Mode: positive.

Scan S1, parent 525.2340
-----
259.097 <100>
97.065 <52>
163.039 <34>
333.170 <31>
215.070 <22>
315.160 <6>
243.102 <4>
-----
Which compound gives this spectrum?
Ranked ion formulas (unconfirmed): C26H37O11+, score 0.87. Top candidate: [M+H]+ of C26H36O11. Assuming C26H37O11+: fragment formulas: 333.170 C19H25O5+, 315.160 C19H23O4+, 259.097 C15H15O4+, 215.070 C13H11O3+, 163.039 C9H7O3+, 97.065 C6H9O+. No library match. Observed at 401 s.

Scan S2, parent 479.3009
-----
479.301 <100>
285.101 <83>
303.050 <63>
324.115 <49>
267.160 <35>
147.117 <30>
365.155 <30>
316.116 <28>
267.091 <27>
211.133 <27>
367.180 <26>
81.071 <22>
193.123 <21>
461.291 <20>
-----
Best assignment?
Best ion formula, uncertain: C27H43O7+. Observed at 401 s.

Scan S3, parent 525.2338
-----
259.097 <100> [C15H15O4+]
97.065 <27> [C6H9O+]
163.039 <18> [C9H7O3+]
215.070 <16> [C13H11O3+]
333.170 <15> [C19H25O5+]
315.159 <5>
-----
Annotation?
C24H38NaO11+; most likely C24H38O11 as [M+Na]+. No structure assigned. This scan alone may not settle the call. Observed at 402 s.

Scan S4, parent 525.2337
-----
259.097 <100> [C15H15O4+]
97.065 <20> [C6H9O+]
163.039 <15> [C9H7O3+]
215.071 <14> [C13H11O3+]
333.170 <8> [C19H25O5+]
315.159 <5>
367.180 <3>
-----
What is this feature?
C24H38NaO11+; most likely C24H38O11 as [M+Na]+. No structure assigned. This scan alone may not settle the call. Observed at 403 s.

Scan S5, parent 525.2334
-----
259.097 <100> [C15H15O4+]
333.170 <20> [C19H25O5+]
97.065 <16> [C6H9O+]
163.039 <13> [C9H7O3+]
215.071 <10> [C13H11O3+]
315.158 <10> [C17H24NaO4+]
488.227 <7>
367.178 <5>
433.311 <3>
-----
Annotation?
C24H38NaO11+; most likely C24H38O11 as [M+Na]+. No structure assigned. This scan alone may not settle the call. Observed at 404 s.

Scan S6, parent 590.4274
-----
89.060 <100>
133.086 <91>
291.232 <47> [C19H31O2+]
177.112 <29>
165.091 <27> [C10H13O2+]
71.086 <26> [C5H11+]
247.206 <24> [C17H27O+]
573.399 <23> [C31H57O9+ loss of NH3]
85.102 <20> [C6H13+]
87.044 <16> [C4H7O2+]
121.065 <13> [C8H9O+]
447.261 <12> [C22H39O9+]
209.118 <12> [C12H17O3+]
335.258 <11>
-----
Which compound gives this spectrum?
Tentatively CCCCCCCCCc1ccc(OCCOCCOCCOCCOCCOCCOCCOCCO)cc1 or a related isomer (C31H56O9, [M+NH4]+). Likely class: Phenol ethers. Observed at 404 s.
Ranked candidates for C31H56O9 [M+NH4]+: CCCCCCCCCc1ccc(OCCOCCOCCOCCOCCOCCOCCOCCO)cc1 0.42; CCCCCCC(C)(C)c1ccc(OCCOCCOCCOCCOCCOCCOCCOCCO)cc1 0.07; CCC(C)CCC(CC)c1ccc(OCCOCCOCCOCCOCCOCCOCCOCCO)cc1 0.03; none of these 0.48

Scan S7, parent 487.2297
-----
487.231 <100> [C25H36NaO8+ (precursor)]
201.037 <20> [C6H10NaO6+]
204.076 <10> [C10H13NaO3+•]
177.089 <8> [C9H14NaO2+]
329.122 <8>
345.150 <4> [C23H21O3+]
327.143 <4>
253.142 <4> [C12H22NaO4+]
413.855 <3>
377.286 <3>
387.688 <3>
111.006 <3> [C3H4NaO3+]
247.094 <3> [C12H16NaO4+]
-----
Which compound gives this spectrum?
Best ion formula, uncertain: C25H36NaO8+. Observed at 405 s.

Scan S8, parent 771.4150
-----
771.414 <100> [C37H64NaO15+ (precursor)]
543.279 <16>
469.205 <12>
193.122 <2> [C12H17O2+]
609.358 <2>
325.200 <2>
571.887 <2>
622.828 <2>
211.134 <2>
-----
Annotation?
C37H64NaO15+; most likely C37H64O15 as [M+Na]+. No structure assigned. Observed at 405 s.

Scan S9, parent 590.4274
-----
89.060 <100>
133.086 <91>
291.232 <62> [C19H31O2+]
177.112 <41>
71.086 <30> [C5H11+]
165.091 <27> [C10H13O2+]
573.401 <27> [C31H57O9+ loss of NH3]
247.206 <26> [C17H27O+]
121.065 <21> [C8H9O+]
85.102 <20> [C6H13+]
335.128 <20>
447.259 <15> [C22H39O9+]
87.045 <15> [C4H7O2+]
209.118 <10> [C12H17O3+]
-----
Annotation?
Tentatively CCCCCCCCCc1ccc(OCCOCCOCCOCCOCCOCCOCCOCCO)cc1 or a related isomer (C31H56O9, [M+NH4]+). Likely class: Phenol ethers. Observed at 405 s.
Ranked candidates for C31H56O9 [M+NH4]+: CCCCCCCCCc1ccc(OCCOCCOCCOCCOCCOCCOCCOCCO)cc1 0.30; CCCCCCC(C)(C)c1ccc(OCCOCCOCCOCCOCCOCCOCCOCCO)cc1 0.20; none of these 0.50

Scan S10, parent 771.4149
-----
771.414 <100> [C37H64NaO15+ (precursor)]
469.206 <22>
543.277 <17> [C25H44NaO11+]
325.199 <3> [C16H30NaO5+]
211.133 <2> [C12H19O3+]
418.136 <2>
724.186 <2>
469.145 <2>
747.646 <2>
207.191 <2>
449.056 <1> [C14H18NaO15+]
54.060 <1>
-----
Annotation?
C37H64NaO15+; most likely C37H64O15 as [M+Na]+. No structure assigned. Observed at 406 s.

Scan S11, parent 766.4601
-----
267.159 <100> [C15H23O4+]
459.273 <55>
477.284 <26>
193.122 <21> [C12H17O2+]
211.133 <14> [C12H19O3+]
285.170 <14> [C15H25O5+]
385.239 <12> [C24H33O4+]
367.225 <11>
335.141 <10>
335.104 <9>
433.254 <9>
81.034 <7> [C5H5O+]
220.055 <6>
553.006 <6>
-----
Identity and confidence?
C37H68NO15+; most likely C37H64O15 as [M+NH4]+. No structure assigned. Another ion of the same compound would help confirm this. Observed at 406 s.

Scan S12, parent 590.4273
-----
89.060 <100>
133.086 <99>
291.233 <48> [C19H31O2+]
177.112 <36>
71.086 <33> [C5H11+]
247.207 <29> [C17H27O+]
85.102 <26> [C6H13+]
573.400 <22> [C31H57O9+ loss of NH3]
165.091 <19> [C10H13O2+]
87.045 <14> [C4H7O2+]
121.065 <13> [C8H9O+]
209.117 <13> [C12H17O3+]
57.071 <10> [C4H9+]
447.261 <10> [C22H39O9+]
-----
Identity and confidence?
Tentatively CCCCCCCCCc1ccc(OCCOCCOCCOCCOCCOCCOCCOCCO)cc1 or a related isomer (C31H56O9, [M+NH4]+). Likely class: Phenol ethers. Observed at 406 s.
Ranked candidates for C31H56O9 [M+NH4]+: CCCCCCCCCc1ccc(OCCOCCOCCOCCOCCOCCOCCOCCO)cc1 0.30; CCCCCCC(C)(C)c1ccc(OCCOCCOCCOCCOCCOCCOCCOCCO)cc1 0.20; none of these 0.50

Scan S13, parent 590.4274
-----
89.060 <100>
133.086 <91>
291.232 <52> [C19H31O2+]
247.205 <30> [C17H27O+]
71.086 <30> [C5H11+]
177.112 <28>
165.091 <22> [C10H13O2+]
85.102 <22> [C6H13+]
121.065 <21> [C8H9O+]
573.402 <19> [C31H57O9+ loss of NH3]
87.045 <16> [C4H7O2+]
209.117 <12> [C12H17O3+]
57.071 <11> [C4H9+]
447.257 <11> [C22H39O9+]
-----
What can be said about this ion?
Tentatively CCCCCCCCCc1ccc(OCCOCCOCCOCCOCCOCCOCCOCCO)cc1 or a related isomer (C31H56O9, [M+NH4]+). Likely class: Phenol ethers. Observed at 407 s.
Ranked candidates for C31H56O9 [M+NH4]+: CCCCCCCCCc1ccc(OCCOCCOCCOCCOCCOCCOCCOCCO)cc1 0.42; CCCCCCC(C)(C)c1ccc(OCCOCCOCCOCCOCCOCCOCCOCCO)cc1 0.07; CCC(C)CCC(CC)c1ccc(OCCOCCOCCOCCOCCOCCOCCOCCO)cc1 0.03; none of these 0.48

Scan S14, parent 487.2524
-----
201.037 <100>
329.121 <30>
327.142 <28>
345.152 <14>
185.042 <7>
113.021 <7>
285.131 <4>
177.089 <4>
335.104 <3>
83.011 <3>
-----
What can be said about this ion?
Best ion formula, uncertain: C24H39O10+. This scan alone may not settle the call. Observed at 407 s.

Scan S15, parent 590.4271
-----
89.060 <100>
133.086 <82>
291.231 <44> [C19H31O2+]
71.086 <29> [C5H11+]
177.112 <28>
247.206 <26> [C17H27O+]
165.091 <22> [C10H13O2+]
85.102 <20> [C6H13+]
447.259 <14> [C22H39O9+]
121.065 <13> [C8H9O+]
573.397 <12>
57.071 <10> [C4H9+]
131.070 <10> [C6H11O3+]
87.045 <9> [C4H7O2+]
-----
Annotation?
Tentatively CCCCCCCCCc1ccc(OCCOCCOCCOCCOCCOCCOCCOCCO)cc1 or a related isomer (C31H56O9, [M+NH4]+). Likely class: Phenol ethers. Observed at 408 s.
Ranked candidates for C31H56O9 [M+NH4]+: CCCCCCCCCc1ccc(OCCOCCOCCOCCOCCOCCOCCOCCO)cc1 0.30; CCCCCCC(C)(C)c1ccc(OCCOCCOCCOCCOCCOCCOCCOCCO)cc1 0.20; none of these 0.50

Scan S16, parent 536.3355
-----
184.073 <100> [C5H15NO4P+]
104.107 <58> [C5H14NO+]
518.325 <32> [C26H49NO7P+ loss of H2O]
500.313 <7> [C26H47NO6P+ loss of 2 H2O]
86.097 <4>
-----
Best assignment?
Tentatively the lipid LPC 18:2;O (C26H50NO8P, [M+H]+). Observed at 409 s.

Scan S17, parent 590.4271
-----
89.060 <100>
133.086 <89>
291.232 <50> [C19H31O2+]
71.086 <34> [C5H11+]
177.112 <32>
247.205 <28> [C17H27O+]
165.091 <27> [C10H13O2+]
85.102 <24> [C6H13+]
573.401 <22> [C31H57O9+ loss of NH3]
121.065 <15> [C8H9O+]
447.260 <14> [C22H39O9+]
87.045 <13> [C4H7O2+]
57.071 <10> [C4H9+]
209.117 <8> [C12H17O3+]
-----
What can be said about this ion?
Tentatively CCCCCCCCCc1ccc(OCCOCCOCCOCCOCCOCCOCCOCCO)cc1 or a related isomer (C31H56O9, [M+NH4]+). Likely class: Phenol ethers. Observed at 409 s.
Ranked candidates for C31H56O9 [M+NH4]+: CCCCCCCCCc1ccc(OCCOCCOCCOCCOCCOCCOCCOCCO)cc1 0.30; CCCCCCC(C)(C)c1ccc(OCCOCCOCCOCCOCCOCCOCCOCCO)cc1 0.20; none of these 0.50

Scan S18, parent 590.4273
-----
89.060 <100>
133.086 <97>
291.232 <61> [C19H31O2+]
177.112 <35>
71.086 <30> [C5H11+]
247.206 <28> [C17H27O+]
165.091 <24> [C10H13O2+]
121.065 <21> [C8H9O+]
335.111 <20>
85.102 <17> [C6H13+]
87.045 <16> [C4H7O2+]
57.071 <16> [C4H9+]
573.398 <13> [C31H57O9+ loss of NH3]
447.259 <13> [C22H39O9+]
-----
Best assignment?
Tentatively CCCCCCCCCc1ccc(OCCOCCOCCOCCOCCOCCOCCOCCO)cc1 or a related isomer (C31H56O9, [M+NH4]+). Likely class: Phenol ethers. Observed at 410 s.
Ranked candidates for C31H56O9 [M+NH4]+: CCCCCCCCCc1ccc(OCCOCCOCCOCCOCCOCCOCCOCCO)cc1 0.42; CCCCCCC(C)(C)c1ccc(OCCOCCOCCOCCOCCOCCOCCOCCO)cc1 0.07; CCC(C)CCC(CC)c1ccc(OCCOCCOCCOCCOCCOCCOCCOCCO)cc1 0.03; none of these 0.48

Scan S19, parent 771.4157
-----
771.413 <100> [C37H64NaO15+ (precursor)]
469.204 <17> [C21H34NaO10+]
543.280 <17>
334.734 <7>
278.737 <6>
140.058 <5>
-----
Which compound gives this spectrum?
C37H64NaO15+; most likely C37H64O15 as [M+Na]+. No structure assigned. This scan alone may not settle the call. Observed at 411 s.

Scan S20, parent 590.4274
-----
89.060 <100>
133.086 <87>
291.232 <60> [C19H31O2+]
85.102 <32> [C6H13+]
177.112 <32>
71.086 <28> [C5H11+]
165.091 <28> [C10H13O2+]
247.205 <26> [C17H27O+]
573.399 <17> [C31H57O9+ loss of NH3]
447.260 <14> [C22H39O9+]
87.045 <13> [C4H7O2+]
57.071 <12> [C4H9+]
121.065 <12> [C8H9O+]
590.429 <11> [C31H60NO9+ (precursor)]
-----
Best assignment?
Tentatively CCCCCCCCCc1ccc(OCCOCCOCCOCCOCCOCCOCCOCCO)cc1 or a related isomer (C31H56O9, [M+NH4]+). Likely class: Phenol ethers. Observed at 411 s.
Ranked candidates for C31H56O9 [M+NH4]+: CCCCCCCCCc1ccc(OCCOCCOCCOCCOCCOCCOCCOCCO)cc1 0.30; CCCCCCC(C)(C)c1ccc(OCCOCCOCCOCCOCCOCCOCCOCCO)cc1 0.20; none of these 0.50

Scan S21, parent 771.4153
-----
771.414 <100> [C37H64NaO15+ (precursor)]
543.277 <18> [C25H44NaO11+]
469.205 <16>
325.197 <2> [C25H25+]
747.735 <2>
466.303 <2>
671.328 <2> [C31H52NaO14+]
193.122 <1> [C12H17O2+]
104.908 <1>
515.777 <1>
643.405 <1>
531.996 <1>
530.346 <1>
64.894 <1>
-----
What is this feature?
C37H64NaO15+; most likely C37H64O15 as [M+Na]+. No structure assigned. Observed at 411 s.

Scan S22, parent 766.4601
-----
267.159 <100> [C15H23O4+]
459.274 <61>
477.285 <36>
193.122 <30> [C12H17O2+]
211.134 <18> [C12H19O3+]
285.168 <14>
433.258 <12>
367.226 <12> [C24H31O3+]
385.238 <8> [C24H33O4+]
81.034 <8> [C5H5O+]
175.112 <6> [C12H15O+]
403.250 <4> [C24H35O5+]
249.150 <4> [C15H21O3+]
441.267 <4>
-----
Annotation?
C37H68NO15+; most likely C37H64O15 as [M+NH4]+. No structure assigned. Another ion of the same compound would help confirm this. Observed at 412 s.

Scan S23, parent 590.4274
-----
89.060 <100>
133.086 <87>
291.232 <54> [C19H31O2+]
71.086 <33> [C5H11+]
177.112 <29>
247.206 <28> [C17H27O+]
85.102 <24> [C6H13+]
165.091 <21> [C10H13O2+]
573.398 <17> [C31H57O9+ loss of NH3]
447.258 <14> [C22H39O9+]
121.065 <13> [C8H9O+]
209.118 <13> [C12H17O3+]
147.080 <12> [C10H11O+]
57.071 <11> [C4H9+]
-----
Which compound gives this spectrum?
Tentatively CCCCCCCCCc1ccc(OCCOCCOCCOCCOCCOCCOCCOCCO)cc1 or a related isomer (C31H56O9, [M+NH4]+). Likely class: Phenol ethers. Observed at 412 s.
Ranked candidates for C31H56O9 [M+NH4]+: CCCCCCCCCc1ccc(OCCOCCOCCOCCOCCOCCOCCOCCO)cc1 0.30; CCCCCCC(C)(C)c1ccc(OCCOCCOCCOCCOCCOCCOCCOCCO)cc1 0.20; none of these 0.50

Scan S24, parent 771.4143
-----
771.414 <100> [C37H64NaO15+ (precursor)]
469.205 <24> [C21H34NaO10+]
543.278 <13>
325.199 <2> [C16H30NaO5+]
671.322 <1> [C31H52NaO14+]
85.029 <1> [C4H5O2+]
251.125 <1> [C12H20NaO4+]
725.651 <1>
367.049 <1>
91.083 <1>
469.147 <1>
157.139 <1>
-----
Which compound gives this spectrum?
C37H64NaO15+; most likely C37H64O15 as [M+Na]+. No structure assigned. Observed at 412 s.

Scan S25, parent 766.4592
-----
267.159 <100> [C15H23O4+]
459.275 <52>
477.286 <33>
211.133 <25> [C12H19O3+]
285.170 <24> [C15H25O5+]
193.123 <19> [C12H17O2+]
367.226 <13> [C24H31O3+]
433.259 <11>
385.239 <11> [C24H33O4+]
81.034 <6> [C5H5O+]
747.684 <5>
721.949 <5>
82.949 <4>
245.768 <4>
-----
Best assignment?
C37H68NO15+; most likely C37H64O15 as [M+NH4]+. No structure assigned. Another ion of the same compound would help confirm this. Observed at 413 s.

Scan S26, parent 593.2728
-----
333.242 <100> [C21H33O3+]
241.195 <23> [C18H25+]
259.206 <11> [C18H27O+]
161.133 <5> [C12H17+]
217.196 <5> [C16H25+]
149.133 <4> [C11H17+]
147.117 <4> [C11H15+]
243.211 <4>
129.055 <3>
215.180 <3>
163.148 <3>
121.102 <3>
175.148 <3>
133.102 <3>
-----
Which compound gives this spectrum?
Likely the lipid LPI 18:4 (C27H45O12P, [M+H]+). Observed at 413 s.

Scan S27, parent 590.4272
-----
89.060 <100>
133.086 <98>
291.232 <46> [C19H31O2+]
71.086 <31> [C5H11+]
177.112 <30>
247.206 <29> [C17H27O+]
85.102 <21> [C6H13+]
165.091 <20> [C10H13O2+]
121.065 <17> [C8H9O+]
573.401 <16> [C31H57O9+ loss of NH3]
87.045 <15> [C4H7O2+]
335.114 <14>
57.071 <12> [C4H9+]
209.117 <9> [C12H17O3+]
-----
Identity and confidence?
Tentatively CCCCCCCCCc1ccc(OCCOCCOCCOCCOCCOCCOCCOCCO)cc1 or a related isomer (C31H56O9, [M+NH4]+). Likely class: Phenol ethers. Observed at 413 s.
Ranked candidates for C31H56O9 [M+NH4]+: CCCCCCCCCc1ccc(OCCOCCOCCOCCOCCOCCOCCOCCO)cc1 0.42; CCCCCCC(C)(C)c1ccc(OCCOCCOCCOCCOCCOCCOCCOCCO)cc1 0.07; CCC(C)CCC(CC)c1ccc(OCCOCCOCCOCCOCCOCCOCCOCCO)cc1 0.03; none of these 0.48

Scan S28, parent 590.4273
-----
89.060 <100>
133.086 <94>
291.232 <71> [C19H31O2+]
71.086 <34> [C5H11+]
247.206 <30> [C17H27O+]
177.113 <29>
85.102 <29> [C6H13+]
165.092 <26> [C10H13O2+]
573.400 <24> [C31H57O9+ loss of NH3]
335.143 <16>
447.256 <13>
87.045 <12> [C4H7O2+]
335.257 <12>
209.117 <12> [C12H17O3+]
-----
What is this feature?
Tentatively CCCCCCCCCc1ccc(OCCOCCOCCOCCOCCOCCOCCOCCO)cc1 or a related isomer (C31H56O9, [M+NH4]+). Likely class: Phenol ethers. Observed at 414 s.
Ranked candidates for C31H56O9 [M+NH4]+: CCCCCCCCCc1ccc(OCCOCCOCCOCCOCCOCCOCCOCCO)cc1 0.42; CCCCCCC(C)(C)c1ccc(OCCOCCOCCOCCOCCOCCOCCOCCO)cc1 0.07; CCC(C)CCC(CC)c1ccc(OCCOCCOCCOCCOCCOCCOCCOCCO)cc1 0.03; none of these 0.48

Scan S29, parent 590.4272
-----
89.060 <100>
133.086 <78>
291.233 <51> [C19H31O2+]
71.086 <36> [C5H11+]
247.206 <32> [C17H27O+]
177.112 <31>
85.102 <28> [C6H13+]
165.091 <21> [C10H13O2+]
87.045 <17> [C4H7O2+]
57.071 <16> [C4H9+]
573.401 <15> [C31H57O9+ loss of NH3]
335.258 <15>
447.260 <14> [C22H39O9+]
121.065 <13> [C8H9O+]
-----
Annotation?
Tentatively CCCCCCCCCc1ccc(OCCOCCOCCOCCOCCOCCOCCOCCO)cc1 or a related isomer (C31H56O9, [M+NH4]+). Likely class: Phenol ethers. Observed at 415 s.
Ranked candidates for C31H56O9 [M+NH4]+: CCCCCCCCCc1ccc(OCCOCCOCCOCCOCCOCCOCCOCCO)cc1 0.42; CCCCCCC(C)(C)c1ccc(OCCOCCOCCOCCOCCOCCOCCOCCO)cc1 0.07; CCC(C)CCC(CC)c1ccc(OCCOCCOCCOCCOCCOCCOCCOCCO)cc1 0.03; none of these 0.48

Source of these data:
Source: Quercus rubra
Instrument: Orbitrap Fusion
Sample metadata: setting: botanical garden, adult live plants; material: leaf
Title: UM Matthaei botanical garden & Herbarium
